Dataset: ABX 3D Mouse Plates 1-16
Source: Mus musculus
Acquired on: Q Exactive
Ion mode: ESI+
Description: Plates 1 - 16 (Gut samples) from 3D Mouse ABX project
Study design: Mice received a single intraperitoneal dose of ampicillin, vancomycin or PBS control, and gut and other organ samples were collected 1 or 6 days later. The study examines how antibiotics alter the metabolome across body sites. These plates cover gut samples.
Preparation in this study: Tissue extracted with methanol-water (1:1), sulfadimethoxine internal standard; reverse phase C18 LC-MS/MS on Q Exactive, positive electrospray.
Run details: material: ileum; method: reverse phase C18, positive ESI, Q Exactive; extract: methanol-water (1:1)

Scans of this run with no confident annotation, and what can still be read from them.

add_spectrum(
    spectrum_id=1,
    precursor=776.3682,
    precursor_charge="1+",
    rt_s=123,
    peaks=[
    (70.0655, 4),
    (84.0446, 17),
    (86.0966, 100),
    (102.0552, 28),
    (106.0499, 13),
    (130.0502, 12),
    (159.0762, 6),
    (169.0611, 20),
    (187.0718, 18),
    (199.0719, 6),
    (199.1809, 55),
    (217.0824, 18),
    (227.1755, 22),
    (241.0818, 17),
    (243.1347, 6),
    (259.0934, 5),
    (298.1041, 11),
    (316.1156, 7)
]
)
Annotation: Small ions: 169.0611 C7H9N2O3+, 159.0762 C6H11N2O3+, 130.0502 C5H8NO3+, 106.0499 C3H8NO3+, 102.0552 C4H8NO2+, 86.0966 C5H12N+, 84.0446 C4H6NO+. Commonly read as 86.0966 (leucine or isoleucine immonium), 84.0446 (glutamate or glutamine fragment), though other structures fit.

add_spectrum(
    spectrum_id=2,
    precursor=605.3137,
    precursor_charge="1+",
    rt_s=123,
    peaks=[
    (70.0655, 24, "C4H8N+"),
    (72.0811, 73, "C4H10N+"),
    (74.0605, 5, "C3H8NO+"),
    (84.0446, 10, "C4H6NO+"),
    (84.0810, 5, "C5H10N+"),
    (86.0966, 37, "C5H12N+"),
    (101.0710, 16, "C4H9N2O+"),
    (102.0554, 5, "C4H8NO2+"),
    (129.1024, 10),
    (142.1228, 4, "C8H16NO+"),
    (143.1175, 4, "C7H15N2O+"),
    (187.1080, 12, "C8H15N2O3+"),
    (187.1443, 100, "C9H19N2O2+"),
    (201.1233, 5, "C9H17N2O3+"),
    (215.1037, 4),
    (215.1401, 19, "C10H19N2O3+"),
    (272.1236, 10, "C11H18N3O5+"),
    (355.1604, 4),
    (387.1874, 5),
    (468.2448, 5)
]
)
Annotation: Tentative composition C25H45N6O11+. Another ion of the same compound would help confirm this.

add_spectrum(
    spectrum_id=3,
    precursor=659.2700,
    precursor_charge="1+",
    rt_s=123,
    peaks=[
    (70.0655, 100, "C4H8N+"),
    (72.0811, 10, "C4H10N+"),
    (84.0443, 8, "C4H6NO+"),
    (84.0809, 19, "C5H10N+"),
    (86.0964, 32, "C5H12N+"),
    (101.0713, 5, "C4H9N2O+"),
    (101.9746, 5),
    (110.0718, 16, "C5H8N3+"),
    (129.1024, 11),
    (143.9694, 5),
    (153.1022, 25, "C8H13N2O+"),
    (157.0970, 7, "C7H13N2O2+"),
    (159.0763, 5, "C6H11N2O3+"),
    (167.0819, 7, "C8H11N2O2+"),
    (173.0917, 18, "C7H13N2O3+"),
    (185.0919, 32, "C8H13N2O3+"),
    (185.9339, 5, "CNO8S+"),
    (187.0710, 5, "C7H11N2O4+"),
    (196.0600, 8, "C9H10NO4+"),
    (201.1056, 22, "C9H17N2OS+"),
    (213.0872, 17, "C9H13N2O4+"),
    (215.1395, 6, "C10H19N2O3+"),
    (229.1008, 9),
    (292.1277, 8),
    (302.0983, 5, "C11H16N3O7+"),
    (304.1501, 7, "C12H22N3O6+"),
    (310.1407, 10, "C14H20N3O5+"),
    (411.4087, 5)
]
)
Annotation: C27H43N6O11S+; most likely C27H42N6O11S as [M+H]+. No structure assigned. Likely class: Polypeptides.
Ranked candidates for C27H42N6O11S [M+H]+: CSCCC(NC(=O)C1CCCN1C(=O)C(CC(=O)O)NC(=O)C1CCCN1)C(=O)NC(CCC(=O)O)C(=O)NC(C)C(=O)O (in silico) (0.05) | CSCCC(NC(=O)C1CCCN1C(=O)C1CCCN1C(=O)C(N)CC(=O)O)C(=O)NC(CCC(=O)O)C(=O)NC(C)C(=O)O (in silico) (0.05) | not listed (0.90)

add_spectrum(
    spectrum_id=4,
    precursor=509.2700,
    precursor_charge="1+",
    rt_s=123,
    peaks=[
    (70.0656, 76, "C4H8N+"),
    (72.0811, 52, "C4H10N+"),
    (74.0605, 9, "C3H8NO+"),
    (84.0447, 37, "C4H6NO+"),
    (84.0807, 40, "C5H10N+"),
    (86.0966, 100, "C5H12N+"),
    (96.9336, 5),
    (102.0552, 27, "C4H8NO2+"),
    (110.0716, 50, "C5H8N3+"),
    (112.0873, 6, "C5H10N3+"),
    (120.0656, 7, "C4H10NO3+"),
    (120.0809, 50, "C8H10N+"),
    (129.1024, 32),
    (130.0505, 6, "C5H8NO3+"),
    (130.0863, 8, "C6H12NO2+"),
    (136.0760, 10, "C8H10NO+"),
    (147.1129, 6, "C6H15N2O2+"),
    (167.0801, 5),
    (170.0923, 8, "C7H12N3O2+"),
    (175.9380, 6),
    (183.1137, 12),
    (191.2034, 5),
    (195.0740, 6, "C7H12N2NaO3+"),
    (246.7378, 6),
    (297.1177, 12, "C10H18N4NaO5+"),
    (410.2043, 6, "C18H28N5O6+ (C3H10NNaO lost)"),
    (498.9400, 7),
    (509.2711, 78, "C21H38N6NaO7+ (precursor)")
]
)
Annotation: C21H38N6NaO7+; most likely C21H38N6O7 as [M+Na]+. No structure assigned. Another ion of the same compound would help confirm this.

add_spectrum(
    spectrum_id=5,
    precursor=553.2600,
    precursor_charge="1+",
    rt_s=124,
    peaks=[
    (60.0449, 5, "C2H6NO+"),
    (70.0656, 25, "C4H8N+"),
    (72.0812, 20, "C4H10N+"),
    (84.0445, 16, "C4H6NO+"),
    (84.0810, 36, "C5H10N+"),
    (86.0967, 28, "C5H12N+"),
    (101.0715, 5, "C4H9N2O+"),
    (102.0548, 17, "C4H8NO2+"),
    (110.0714, 100, "C5H8N3+"),
    (120.0809, 56, "C8H10N+"),
    (129.1023, 89),
    (130.0508, 4, "C5H8NO3+"),
    (136.0760, 17, "C8H10NO+"),
    (141.0655, 4, "C6H9N2O2+"),
    (147.1129, 4, "C6H15N2O2+"),
    (155.0925, 29, "C6H11N4O+"),
    (201.0871, 7),
    (240.1340, 6, "C11H18N3O3+"),
    (249.0992, 13),
    (249.1232, 4, "C13H17N2O3+"),
    (266.1259, 27),
    (268.1332, 4),
    (277.1193, 5),
    (285.1564, 6, "C12H21N4O4+"),
    (288.1098, 5, "C13H14N5O3+"),
    (340.1259, 4, "C13H18N5O6+"),
    (438.2336, 4)
]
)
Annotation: C22H38N6NaO9+; most likely C22H38N6O9 as [M+Na]+. No structure assigned. Another ion of the same compound would help confirm this.

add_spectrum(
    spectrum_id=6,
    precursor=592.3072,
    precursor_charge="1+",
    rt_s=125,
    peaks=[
    (70.0655, 8, "C4H8N+"),
    (72.0811, 4, "C4H10N+"),
    (84.0449, 4, "C4H6NO+"),
    (84.0810, 4, "C5H10N+"),
    (86.0965, 6, "C5H12N+"),
    (101.0710, 3, "C4H9N2O+"),
    (129.1022, 3),
    (222.1216, 3, "C9H17N3NaO2+"),
    (266.1118, 2),
    (279.1426, 9),
    (307.1376, 3),
    (325.1488, 14, "C12H22N4NaO5+"),
    (337.1492, 3, "C13H22N4NaO5+"),
    (350.1808, 30),
    (396.1865, 23, "C15H27N5NaO6+ (C10H16N2O2 lost)"),
    (493.2389, 54, "C20H34N6NaO7+ (C5H9NO lost)"),
    (494.2413, 7),
    (592.3076, 100, "C25H43N7NaO8+ (precursor)")
]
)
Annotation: Tentative composition C25H43N7NaO8+.

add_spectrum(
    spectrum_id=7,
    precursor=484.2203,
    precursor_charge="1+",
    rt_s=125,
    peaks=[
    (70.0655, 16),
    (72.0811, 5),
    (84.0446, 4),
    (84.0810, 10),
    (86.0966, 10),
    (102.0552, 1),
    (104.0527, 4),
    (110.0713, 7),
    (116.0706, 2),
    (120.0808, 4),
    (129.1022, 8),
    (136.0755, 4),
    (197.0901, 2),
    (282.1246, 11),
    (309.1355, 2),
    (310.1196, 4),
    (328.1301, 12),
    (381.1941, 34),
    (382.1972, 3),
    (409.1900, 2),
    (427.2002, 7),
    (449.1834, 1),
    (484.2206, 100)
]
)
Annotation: Small ions: 120.0808 C8H10N+, 110.0713 C5H8N3+, 86.0966 C5H12N+, 84.0810 C5H10N+, 84.0446 C4H6NO+, 72.0811 C4H10N+, 70.0655 C4H8N+. Commonly read as 110.0713 (histidine immonium), 86.0966 (leucine or isoleucine immonium), 84.0810 (lysine or pipecolate immonium), though other structures fit. Formula candidates: C22H35N3O7P+, score 0.09.

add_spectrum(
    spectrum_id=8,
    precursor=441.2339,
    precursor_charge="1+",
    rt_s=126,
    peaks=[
    (70.0655, 47, "C4H8N+"),
    (72.0811, 17, "C4H10N+"),
    (84.0447, 10, "C4H6NO+"),
    (84.0810, 14, "C5H10N+"),
    (86.0966, 33, "C5H12N+"),
    (102.0549, 6, "C4H8NO2+"),
    (104.0530, 3),
    (110.0712, 17, "C5H8N3+"),
    (116.0705, 8, "C5H10NO2+"),
    (120.0810, 11, "C8H10N+"),
    (129.1027, 13),
    (136.0756, 9, "C8H10NO+"),
    (169.1085, 6, "C7H13N4O+"),
    (185.0533, 6, "C5H10N2NaO4+"),
    (197.1034, 6, "C8H13N4O2+"),
    (199.0688, 3, "C6H12N2NaO4+"),
    (211.0691, 11, "C7H12N2NaO4+"),
    (215.1387, 3, "C10H19N2O3+"),
    (229.0802, 36, "C7H14N2NaO5+"),
    (282.1425, 5, "C11H21N3NaO4+ (C7H13NO3 lost)"),
    (284.1230, 7, "C10H19N3NaO5+ (C8H15NO2 lost)"),
    (298.1373, 8, "C11H21N3NaO5+ (C7H13NO2 lost)"),
    (299.2198, 6),
    (310.1368, 8, "C12H21N3NaO5+ (C6H13NO2 lost)"),
    (328.1482, 70, "C12H23N3NaO6+ (C6H11NO lost)"),
    (412.3017, 13),
    (413.3062, 5),
    (441.2325, 100, "C18H34N4NaO7+ (precursor)")
]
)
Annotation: Tentative composition C18H34N4NaO7+.

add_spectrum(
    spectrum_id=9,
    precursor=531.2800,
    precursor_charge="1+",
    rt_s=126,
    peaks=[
    (70.0655, 100, "C4H8N+"),
    (72.0811, 59, "C4H10N+"),
    (74.0605, 17, "C3H8NO+"),
    (84.0447, 41, "C4H6NO+"),
    (84.0809, 36, "C5H10N+"),
    (86.0967, 95, "C5H12N+"),
    (87.0555, 21, "C3H7N2O+"),
    (88.0396, 6, "C3H6NO2+"),
    (101.0711, 81, "C4H9N2O+"),
    (102.0552, 20, "C4H8NO2+"),
    (110.0715, 26, "C5H8N3+"),
    (129.0659, 8, "C5H9N2O2+"),
    (129.1024, 35),
    (136.0763, 38, "C8H10NO+"),
    (143.1181, 15, "C7H15N2O+"),
    (145.0609, 8, "C5H9N2O3+"),
    (171.1134, 9, "C8H15N2O2+"),
    (172.0725, 9, "C6H10N3O3+"),
    (173.0557, 21, "C6H9N2O4+"),
    (173.0920, 9, "C7H13N2O3+"),
    (183.1133, 17, "C9H15N2O2+"),
    (186.0883, 29, "C7H12N3O3+"),
    (186.1239, 19, "C8H16N3O2+"),
    (190.0825, 17, "C6H12N3O4+"),
    (201.1237, 14, "C9H17N2O3+"),
    (229.1548, 8, "C11H21N2O3+"),
    (283.1039, 15),
    (301.1134, 28, "C11H17N4O6+")
]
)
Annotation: Tentative composition C22H39N6O9+. This scan alone may not settle the call.

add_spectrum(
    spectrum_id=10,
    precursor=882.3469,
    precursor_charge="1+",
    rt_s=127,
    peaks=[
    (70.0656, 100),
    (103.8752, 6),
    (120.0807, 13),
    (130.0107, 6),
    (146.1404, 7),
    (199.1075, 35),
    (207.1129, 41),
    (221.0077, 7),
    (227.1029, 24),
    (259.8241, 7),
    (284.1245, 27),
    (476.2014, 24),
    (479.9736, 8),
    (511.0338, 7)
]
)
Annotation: Small ions: 146.1404 C5H16N5+, 120.0807 C8H10N+, 70.0656 C4H8N+. Commonly read as 70.0656 (proline immonium), though other structures fit.

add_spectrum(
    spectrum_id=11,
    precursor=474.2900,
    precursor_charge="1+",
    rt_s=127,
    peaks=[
    (70.0656, 42, "C4H8N+"),
    (72.0811, 28, "C4H10N+"),
    (74.0604, 6, "C3H8NO+"),
    (84.0445, 14, "C4H6NO+"),
    (84.0809, 16, "C5H10N+"),
    (86.0966, 100, "C5H12N+"),
    (87.0555, 7, "C3H7N2O+"),
    (88.0394, 6, "C3H6NO2+"),
    (101.0713, 8, "C4H9N2O+"),
    (102.0550, 11, "C4H8NO2+"),
    (110.0714, 11, "C5H8N3+"),
    (120.0656, 8, "C4H10NO3+"),
    (129.1023, 21),
    (130.0499, 7, "C5H8NO3+"),
    (136.0759, 9, "C8H10NO+"),
    (143.1183, 6, "C7H15N2O+"),
    (147.0767, 6, "C5H11N2O3+"),
    (171.1127, 7, "C8H15N2O2+"),
    (185.0921, 5, "C8H13N2O3+"),
    (187.1443, 8, "C9H19N2O2+"),
    (199.1809, 20, "C11H23N2O+"),
    (201.1237, 7, "C9H17N2O3+"),
    (227.1762, 8, "C12H23N2O2+"),
    (230.1136, 9, "C9H16N3O4+"),
    (244.0938, 5, "C9H14N3O5+"),
    (249.0968, 5, "C10H17O7+"),
    (284.1968, 6, "C14H26N3O3+ (C7H14N2O4 lost)"),
    (362.1813, 5)
]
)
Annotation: C21H40N5O7+; most likely C21H39N5O7 as [M+H]+. No structure assigned.
Ranked candidates for C21H39N5O7 [M+H]+: CC(C)CC(N)C(=O)NC(CC(=O)O)C(=O)NC(CCCCN)C(=O)NC(C(=O)O)C(C)C (in silico) (0.05) | CC(C)CC(N)C(=O)NC(CC(=O)O)C(=O)NC(C(=O)NC(CCCCN)C(=O)O)C(C)C (in silico) (0.05) | not listed (0.90)

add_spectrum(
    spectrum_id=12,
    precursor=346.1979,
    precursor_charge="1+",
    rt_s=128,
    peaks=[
    (55.0548, 4, "C4H7+"),
    (70.0656, 29, "C4H8N+"),
    (72.0812, 100, "C4H10N+"),
    (73.0845, 7),
    (84.0446, 10, "C4H6NO+"),
    (84.0810, 27, "C5H10N+"),
    (86.0966, 93, "C5H12N+"),
    (88.0396, 10, "C3H6NO2+"),
    (110.0713, 11, "C5H8N3+"),
    (120.0810, 17, "C8H10N+"),
    (129.1023, 19),
    (130.0865, 10, "C6H12NO2+"),
    (132.1021, 8, "C6H14NO2+"),
    (136.0760, 5, "C8H10NO+"),
    (141.1024, 7, "C7H13N2O+"),
    (147.1129, 9, "C6H15N2O2+ (C9H13NO4 lost)"),
    (156.0771, 5, "C6H10N3O2+ (C9H18O4 lost)"),
    (159.0925, 8, "C10H11N2+ (C5H17NO6 lost)"),
    (169.0974, 11, "C8H13N2O2+ (C7H15NO4 lost)"),
    (183.1133, 6, "C9H15N2O2+ (C6H13NO4 lost)"),
    (185.1653, 4, "C10H21N2O+ (C5H7NO5 lost)"),
    (187.1079, 20, "C8H15N2O3+ (C7H13NO3 lost)"),
    (188.0708, 7, "C11H10NO2+ (C4H18N2O4 lost)"),
    (199.1811, 5, "C11H23N2O+ (C4H5NO5 lost)"),
    (201.1237, 50, "C9H17N2O3+ (C6H11NO3 lost)"),
    (215.1026, 14, "C9H15N2O4+ (C6H13NO2 lost)"),
    (229.1194, 11, "C10H17N2O4+ (C5H11NO2 lost)"),
    (247.1299, 8, "C10H19N2O5+ (C5H9NO lost)")
]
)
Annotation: Tentatively Leu-Asp-Val, CC(C)CC(N)C(=O)NC(CC(=O)O)C(=O)NC(C(=O)O)C(C)C or a related isomer (C15H27N3O6, [M+H]+).

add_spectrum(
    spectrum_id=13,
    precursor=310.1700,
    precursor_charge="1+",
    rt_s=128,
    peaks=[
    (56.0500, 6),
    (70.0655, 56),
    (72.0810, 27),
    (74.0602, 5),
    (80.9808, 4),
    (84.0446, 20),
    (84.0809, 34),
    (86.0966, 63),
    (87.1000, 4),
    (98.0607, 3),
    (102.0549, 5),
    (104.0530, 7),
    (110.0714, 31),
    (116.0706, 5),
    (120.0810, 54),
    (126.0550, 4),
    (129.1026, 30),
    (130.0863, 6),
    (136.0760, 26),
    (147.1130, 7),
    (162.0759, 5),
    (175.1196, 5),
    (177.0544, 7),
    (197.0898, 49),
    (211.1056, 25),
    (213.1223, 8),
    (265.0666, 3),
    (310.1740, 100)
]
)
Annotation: Small ions: 136.0760 C8H10NO+, 130.0863 C6H12NO2+, 120.0810 C8H10N+, 116.0706 C5H10NO2+, 110.0714 C5H8N3+, 102.0549 C4H8NO2+, 98.0607 C5H8NO+, 86.0966 C5H12N+, 84.0809 C5H10N+, 84.0446 C4H6NO+, 74.0602 C3H8NO+, 72.0810 C4H10N+, 70.0655 C4H8N+, 56.0500 C3H6N+. Commonly read as 136.0760 (tyrosine immonium), 120.0810 (phenylalanine immonium), 110.0714 (histidine immonium), though other structures fit.

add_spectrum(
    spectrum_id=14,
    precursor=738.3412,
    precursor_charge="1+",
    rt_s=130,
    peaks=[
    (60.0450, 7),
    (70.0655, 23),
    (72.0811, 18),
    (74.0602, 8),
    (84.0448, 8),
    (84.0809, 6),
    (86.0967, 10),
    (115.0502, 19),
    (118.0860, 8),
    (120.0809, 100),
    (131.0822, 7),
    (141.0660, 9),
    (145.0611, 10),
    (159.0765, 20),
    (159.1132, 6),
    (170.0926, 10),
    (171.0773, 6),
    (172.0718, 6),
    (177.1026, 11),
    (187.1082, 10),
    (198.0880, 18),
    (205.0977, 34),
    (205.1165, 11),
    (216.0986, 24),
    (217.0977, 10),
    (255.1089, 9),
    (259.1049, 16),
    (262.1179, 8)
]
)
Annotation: Small ions: 172.0718 C6H10N3O3+, 170.0926 C7H12N3O2+, 159.1132 C7H15N2O2+, 159.0765 C6H11N2O3+, 145.0611 C5H9N2O3+, 141.0660 C6H9N2O2+, 131.0822 C5H11N2O2+, 120.0809 C8H10N+, 118.0860 C5H12NO2+, 115.0502 C4H7N2O2+, 86.0967 C5H12N+, 84.0809 C5H10N+, 84.0448 C4H6NO+, 74.0602 C3H8NO+, 72.0811 C4H10N+, 70.0655 C4H8N+, 60.0450 C2H6NO+. Commonly read as 120.0809 (phenylalanine immonium), 70.0655 (proline immonium), though other structures fit. Formula candidates: C30H52N5O16+, score 0.28.

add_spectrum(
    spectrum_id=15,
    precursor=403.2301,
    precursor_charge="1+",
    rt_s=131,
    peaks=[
    (70.0655, 12, "C4H8N+"),
    (72.0811, 12, "C4H10N+"),
    (84.0810, 7, "C5H10N+"),
    (86.0966, 100, "C5H12N+"),
    (110.0714, 11, "C5H8N3+"),
    (120.0811, 5, "C8H10N+"),
    (129.1024, 8),
    (143.1180, 18, "C7H15N2O+"),
    (171.1131, 7, "C8H15N2O2+"),
    (175.1191, 13, "C6H15N4O2+"),
    (201.1233, 9, "C9H17N2O3+"),
    (215.1391, 4, "C10H19N2O3+ (C6H12N4O3 lost)"),
    (233.1500, 8, "C10H21N2O4+ (C6H10N4O2 lost)"),
    (288.2029, 17, "C12H26N5O3+ (C4H5NO3 lost)"),
    (403.2301, 10, "C16H31N6O6+ (precursor)")
]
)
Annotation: C16H31N6O6+; most likely C16H30N6O6 as [M+H]+. No structure assigned. Likely class: Polypeptides.
Ranked candidates for C16H30N6O6 [M+H]+: Asp-Ile-Arg, CCC(C)C(NC(=O)C(N)CC(=O)O)C(=O)NC(CCCN=C(N)N)C(=O)O (0.07) | aspartylleucylarginine, CC(C)CC(NC(=O)C(N)CC(=O)O)C(=O)NC(CCCN=C(N)N)C(=O)O (0.03) | not listed (0.90)
